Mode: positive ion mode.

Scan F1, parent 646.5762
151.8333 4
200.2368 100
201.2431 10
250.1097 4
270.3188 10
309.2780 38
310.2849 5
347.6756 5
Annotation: Tentative composition C41H76NO4+. A better scan would help confirm this. Estimated probability 0.69. Retention 10.1 min.
Annotated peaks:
  309.2780: C20H37O2+
  270.3188: C18H40N+
  200.2368: C13H30N+

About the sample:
Mass spectrometer: Q Exactive
Preparation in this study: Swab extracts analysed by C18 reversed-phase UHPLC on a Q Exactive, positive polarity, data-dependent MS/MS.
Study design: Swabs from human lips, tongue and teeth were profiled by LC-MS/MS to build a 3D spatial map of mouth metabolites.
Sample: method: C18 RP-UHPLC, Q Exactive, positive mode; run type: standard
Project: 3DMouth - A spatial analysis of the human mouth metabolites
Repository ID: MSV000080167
